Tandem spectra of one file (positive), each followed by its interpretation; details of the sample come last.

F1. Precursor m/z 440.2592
70.0698:117 84.0418:110 86.0993:152 116.0781:92 130.0445:85 136.0955:181[C5H14NO3+] 147.0717:81 185.1609:96 188.0741:85 203.1012:89[C8H15N2O4+] 211.1264:113 212.1012:92[C9H14N3O3+] 213.1236:152[C10H17N2O3+] 230.1164:521[C14H16NO2+] 244.1333:999[C15H18NO2+] 245.1180:113[C15H17O3+] 301.0740:106 394.0940:85
ID: Tentative composition C25H34N3O4+. This spectrum alone may not be enough to confirm it. Estimated probability 0.56. Observed at 0.9 min.
Ranked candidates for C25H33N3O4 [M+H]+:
  COC(=O)C(Cc1ccccc1)NC(=O)C(CC(C)C)NC(=O)C(N)Cc1ccccc1, p=0.13
  COC(=O)C(Cc1ccccc1)NC(=O)C(Cc1ccccc1)NC(=O)C(N)CC(C)C (in silico), p=0.03
  other, p=0.84

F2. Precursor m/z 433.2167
118.0605:61 141.9039:110 144.0839:59 146.0576:476 147.0678:66 152.0802:68 170.0602:93[C11H8NO+] 178.0362:78 183.1154:85[C14H15+] 188.0702:999[C11H10NO2+] 189.0716:205 205.1002:85[C16H13+] 221.0779:51 227.0795:88[C13H11N2O2+] 233.0642:51 234.0676:88 240.1431:83 399.8846:134
ID: Tentative composition C26H29N2O4+. This scan alone may not settle the call. Estimated probability 0.69. Observed at 1.5 min.

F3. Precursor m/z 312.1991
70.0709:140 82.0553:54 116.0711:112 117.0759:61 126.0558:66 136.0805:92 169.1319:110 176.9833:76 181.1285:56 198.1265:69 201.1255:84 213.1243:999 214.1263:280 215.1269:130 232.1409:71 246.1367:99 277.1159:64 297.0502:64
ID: Tentative composition C20H26NO2+. This scan alone may not settle the call. Some main peaks are unassigned, so the spectrum may be mixed. Observed at 1.8 min.

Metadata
Species: Pseudomonas aeruginosa
Instrument: microTOF LC
Strain: PA14
Genotype: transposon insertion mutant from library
Extract: ethyl acetate/methanol
Dataset: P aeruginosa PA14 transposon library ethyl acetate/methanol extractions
